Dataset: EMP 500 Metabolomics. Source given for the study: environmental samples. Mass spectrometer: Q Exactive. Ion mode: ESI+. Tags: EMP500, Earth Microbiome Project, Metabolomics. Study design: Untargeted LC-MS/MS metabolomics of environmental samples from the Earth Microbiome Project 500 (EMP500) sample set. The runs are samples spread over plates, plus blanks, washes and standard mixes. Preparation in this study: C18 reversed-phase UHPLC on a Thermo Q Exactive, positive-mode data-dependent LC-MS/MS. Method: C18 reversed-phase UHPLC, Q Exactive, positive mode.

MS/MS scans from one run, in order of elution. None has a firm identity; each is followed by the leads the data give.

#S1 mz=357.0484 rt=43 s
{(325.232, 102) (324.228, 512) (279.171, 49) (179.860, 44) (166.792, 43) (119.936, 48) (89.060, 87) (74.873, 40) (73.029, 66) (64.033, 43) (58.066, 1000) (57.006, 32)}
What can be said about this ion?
Small ions: 89.060 C4H9O2+, 73.029 C3H5O2+, 58.066 C3H8N+. Formula: undetermined. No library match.

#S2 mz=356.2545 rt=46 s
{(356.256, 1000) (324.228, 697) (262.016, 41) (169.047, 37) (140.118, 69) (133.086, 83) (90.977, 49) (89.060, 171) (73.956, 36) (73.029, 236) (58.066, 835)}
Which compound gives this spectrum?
Mass differences fit CH4O to 324.228. Tentative formulas, best first: C18H34N3O4+, score 0.76. Top candidate: [M+H]+ of C18H33N3O4. If C18H34N3O4+: peaks explained: 324.228 C17H30N3O3+, 140.118 C7H14N3+, 73.029 C3H5O2+, 58.066 C3H8N+. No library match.

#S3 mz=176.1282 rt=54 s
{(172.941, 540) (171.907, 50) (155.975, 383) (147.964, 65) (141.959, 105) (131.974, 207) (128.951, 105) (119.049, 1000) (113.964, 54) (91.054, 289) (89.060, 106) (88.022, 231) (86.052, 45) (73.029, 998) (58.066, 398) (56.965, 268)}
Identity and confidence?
C8H18NO3+; most likely C8H17NO3 as [M+H]+. No structure assigned. Much of the strong signal is not assigned to this ion.

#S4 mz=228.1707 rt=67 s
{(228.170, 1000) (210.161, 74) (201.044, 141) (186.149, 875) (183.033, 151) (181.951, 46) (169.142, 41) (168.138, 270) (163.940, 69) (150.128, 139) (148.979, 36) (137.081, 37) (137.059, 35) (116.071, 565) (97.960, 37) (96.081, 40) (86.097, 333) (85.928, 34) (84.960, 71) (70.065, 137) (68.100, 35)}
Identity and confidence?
Tentative composition C11H22N3O2+. (p = 0.73).
Peaks: m/z 228.170 C11H22N3O2+ precursor | m/z 210.161 C11H20N3O+ (loss of H2O) | m/z 186.149 C10H20NO2+ (loss of CH2N2) | m/z 168.138 C10H18NO+ (loss of CH4N2O) | m/z 150.128 C10H16N+ (loss of CH6N2O2) | m/z 116.071 C5H10NO2+ | m/z 96.081 C6H10N+ | m/z 86.097 C5H12N+ | m/z 70.065 C4H8N+

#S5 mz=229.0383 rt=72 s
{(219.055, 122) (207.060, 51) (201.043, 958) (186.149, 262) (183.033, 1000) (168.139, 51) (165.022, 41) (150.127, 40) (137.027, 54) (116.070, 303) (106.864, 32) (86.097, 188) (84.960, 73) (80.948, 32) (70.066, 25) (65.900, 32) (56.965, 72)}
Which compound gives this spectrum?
Mass differences fit CO to 201.043, CH2O2 to 183.033. Tentative formulas, best first: C9H10ClN2O3+, score 0.25. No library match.

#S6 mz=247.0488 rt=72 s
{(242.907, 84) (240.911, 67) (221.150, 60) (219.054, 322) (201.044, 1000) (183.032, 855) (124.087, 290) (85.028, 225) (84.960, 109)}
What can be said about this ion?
Mass differences fit CO to 219.054, CH2O2 to 201.044, CH2O2 + H2O to 183.032. Small ions: 85.028 C4H5O2+. Formula: undetermined. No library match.

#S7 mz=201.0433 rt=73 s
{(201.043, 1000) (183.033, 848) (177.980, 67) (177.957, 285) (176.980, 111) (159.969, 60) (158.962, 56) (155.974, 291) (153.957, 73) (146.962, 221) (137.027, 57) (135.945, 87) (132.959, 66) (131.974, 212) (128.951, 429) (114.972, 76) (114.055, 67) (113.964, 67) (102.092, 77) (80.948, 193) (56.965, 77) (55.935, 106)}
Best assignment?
Likely inorganic or metal-containing ion. (p = 0.80)

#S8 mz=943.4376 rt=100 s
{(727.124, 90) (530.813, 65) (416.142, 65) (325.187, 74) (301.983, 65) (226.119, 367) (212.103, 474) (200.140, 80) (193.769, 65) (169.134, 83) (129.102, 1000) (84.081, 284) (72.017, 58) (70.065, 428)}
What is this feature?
Small ions: 84.081 C5H10N+, 70.065 C4H8N+. Often a marker: 84.081 (lysine or pipecolate immonium), 70.065 (proline immonium); isomers are possible. Formula: undetermined. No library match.

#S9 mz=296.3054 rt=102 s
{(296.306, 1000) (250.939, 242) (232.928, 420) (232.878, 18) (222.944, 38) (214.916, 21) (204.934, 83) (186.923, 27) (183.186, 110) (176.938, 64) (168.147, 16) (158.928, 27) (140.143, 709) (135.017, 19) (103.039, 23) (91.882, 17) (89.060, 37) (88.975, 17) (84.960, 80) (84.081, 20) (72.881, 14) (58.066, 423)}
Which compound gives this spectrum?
Small ions: 140.143 C9H18N+, 89.060 C4H9O2+, 58.066 C3H8N+. Formula: undetermined. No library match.

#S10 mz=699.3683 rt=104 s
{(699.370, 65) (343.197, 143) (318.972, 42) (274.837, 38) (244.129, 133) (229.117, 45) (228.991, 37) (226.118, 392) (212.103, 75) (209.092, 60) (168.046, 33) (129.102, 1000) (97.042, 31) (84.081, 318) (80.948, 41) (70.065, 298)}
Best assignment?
Small ions: 84.081 C5H10N+, 70.065 C4H8N+. Often a marker: 84.081 (lysine or pipecolate immonium), 70.065 (proline immonium); isomers are possible. Formula: undetermined. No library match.

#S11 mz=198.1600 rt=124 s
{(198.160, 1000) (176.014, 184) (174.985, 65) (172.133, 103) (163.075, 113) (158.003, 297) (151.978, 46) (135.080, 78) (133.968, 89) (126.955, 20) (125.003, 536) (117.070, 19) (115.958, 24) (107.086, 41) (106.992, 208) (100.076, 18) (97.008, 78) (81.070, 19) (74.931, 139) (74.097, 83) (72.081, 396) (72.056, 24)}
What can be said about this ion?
Small ions: 107.086 C8H11+, 74.097 C4H12N+, 72.081 C4H10N+. Formula: undetermined. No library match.

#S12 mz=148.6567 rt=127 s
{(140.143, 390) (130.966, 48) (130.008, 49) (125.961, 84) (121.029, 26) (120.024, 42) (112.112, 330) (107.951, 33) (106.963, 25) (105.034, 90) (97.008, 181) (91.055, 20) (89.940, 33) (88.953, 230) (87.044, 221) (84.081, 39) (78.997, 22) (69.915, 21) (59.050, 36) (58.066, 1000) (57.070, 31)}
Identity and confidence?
Formula: undetermined. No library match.

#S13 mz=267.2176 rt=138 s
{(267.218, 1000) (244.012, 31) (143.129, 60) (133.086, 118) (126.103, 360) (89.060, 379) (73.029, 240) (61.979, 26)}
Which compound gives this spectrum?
Formula: undetermined. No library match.

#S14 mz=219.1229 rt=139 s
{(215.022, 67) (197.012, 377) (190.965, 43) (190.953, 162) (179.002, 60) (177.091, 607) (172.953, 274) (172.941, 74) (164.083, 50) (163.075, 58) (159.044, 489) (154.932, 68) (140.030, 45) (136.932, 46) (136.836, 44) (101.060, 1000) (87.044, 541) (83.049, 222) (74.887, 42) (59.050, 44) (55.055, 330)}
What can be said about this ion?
C10H19O5+; most likely C10H18O5 as [M+H]+. No structure assigned. This scan alone may not settle the call. (p = 0.82).
Peaks: m/z 101.060 C5H9O2+ | m/z 87.044 C4H7O2+ | m/z 83.049 C5H7O+ | m/z 59.050 C3H7O+ | m/z 55.055 C4H7+
Candidates for C10H18O5 [M+H]+, with the chance of each: 5-(5-hydroxypentanoyloxy)pentanoic acid, O=C(O)CCCCOC(=O)CCCCO: 0.08 | 3-(3-hydroxypentanoyloxy)pentanoic acid, CCC(O)CC(=O)OC(CC)CC(=O)O: 0.04 | 4-(4-hydroxypentanoyloxy)pentanoic acid, CC(O)CCC(=O)OC(C)CCC(=O)O: 0.03 | not listed: 0.85

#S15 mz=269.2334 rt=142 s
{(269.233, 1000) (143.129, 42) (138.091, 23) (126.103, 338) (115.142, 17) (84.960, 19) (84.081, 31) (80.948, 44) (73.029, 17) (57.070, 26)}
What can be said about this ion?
Tentative composition C14H29N4O+. (p = 0.56).
Peaks: m/z 269.233 C14H29N4O+ precursor | m/z 143.129 C6H15N4+ | m/z 138.091 C8H12NO+ | m/z 126.103 C6H12N3+ | m/z 84.081 C5H10N+ | m/z 57.070 C4H9+

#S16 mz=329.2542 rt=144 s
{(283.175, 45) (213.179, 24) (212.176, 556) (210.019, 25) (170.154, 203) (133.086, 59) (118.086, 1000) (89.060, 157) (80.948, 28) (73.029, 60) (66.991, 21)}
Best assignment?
Tentative formulas, best first: C16H33N4O3+, score 0.61. Top candidate: [M+H]+ of C16H32N4O3. If C16H33N4O3+: fragments: 212.176 C11H22N3O+, 170.154 C10H20NO+, 118.086 C5H12NO2+, 73.029 C3H5O2+. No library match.

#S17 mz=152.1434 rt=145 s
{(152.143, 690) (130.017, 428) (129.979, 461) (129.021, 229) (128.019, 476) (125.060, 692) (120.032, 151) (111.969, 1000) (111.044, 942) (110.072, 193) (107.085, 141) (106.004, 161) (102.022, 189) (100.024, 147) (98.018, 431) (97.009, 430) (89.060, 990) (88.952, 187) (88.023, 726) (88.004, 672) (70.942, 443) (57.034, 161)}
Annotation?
Tentative composition C10H18N+. May be an in-source fragment. Much of the strong signal is not assigned to this ion.

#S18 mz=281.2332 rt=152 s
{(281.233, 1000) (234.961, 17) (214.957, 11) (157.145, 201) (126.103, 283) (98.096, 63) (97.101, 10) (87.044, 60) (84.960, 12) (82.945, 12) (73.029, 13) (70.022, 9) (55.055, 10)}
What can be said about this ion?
Small ions: 157.145 C7H17N4+, 98.096 C6H12N+. Tentative formulas, best first: C15H29N4O+, score 0.41. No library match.

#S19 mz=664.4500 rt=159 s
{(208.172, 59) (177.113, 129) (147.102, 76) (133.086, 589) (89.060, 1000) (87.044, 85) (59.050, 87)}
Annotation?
C30H66NO14+; most likely C30H62O14 as [M+NH4]+. No structure assigned. Class: Organooxygen compounds. (p = 0.80).
Peaks: m/z 177.113 C8H17O4+ | m/z 147.102 C7H15O3+ | m/z 133.086 C6H13O3+ | m/z 89.060 C4H9O2+ | m/z 87.044 C4H7O2+ | m/z 59.050 C3H7O+
Candidates for C30H62O14 [M+NH4]+, with the chance of each: CCCCOCCOCCOCCOCCOCCOCCOCCOCCOCCOCCOCCOCCOCCO (in silico): 0.10 | CC(C)COCCOCCOCCOCCOCCOCCOCCOCCOCCOCCOCCOCCOCCO: 0.06 | CC(C)(C)OCCOCCOCCOCCOCCOCCOCCOCCOCCOCCOCCOCCOCCO (in silico): 0.04 | not listed: 0.80

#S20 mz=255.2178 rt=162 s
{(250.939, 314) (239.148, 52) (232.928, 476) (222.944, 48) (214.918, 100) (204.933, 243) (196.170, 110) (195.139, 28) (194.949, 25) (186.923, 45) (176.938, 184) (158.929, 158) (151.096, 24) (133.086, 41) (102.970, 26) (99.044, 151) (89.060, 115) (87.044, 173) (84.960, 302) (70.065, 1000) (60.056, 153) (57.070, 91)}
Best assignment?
Small ions: 70.065 C4H8N+. Often a marker: 70.065 (proline immonium); isomers are possible. Formula: undetermined. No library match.

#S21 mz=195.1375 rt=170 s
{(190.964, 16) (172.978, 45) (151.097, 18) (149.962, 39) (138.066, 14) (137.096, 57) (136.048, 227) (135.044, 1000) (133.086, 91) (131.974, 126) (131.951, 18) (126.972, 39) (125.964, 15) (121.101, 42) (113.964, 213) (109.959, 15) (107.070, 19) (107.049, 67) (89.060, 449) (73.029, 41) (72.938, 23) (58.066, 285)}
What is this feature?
The ion is C12H19O2+. This scan alone may not settle the call.

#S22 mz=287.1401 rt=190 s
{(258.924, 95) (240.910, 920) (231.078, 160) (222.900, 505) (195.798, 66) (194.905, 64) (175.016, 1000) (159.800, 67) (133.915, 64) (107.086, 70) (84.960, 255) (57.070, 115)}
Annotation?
The ion is C14H24O4P+. This scan alone may not settle the call. Much of the strong signal is not assigned to this ion.
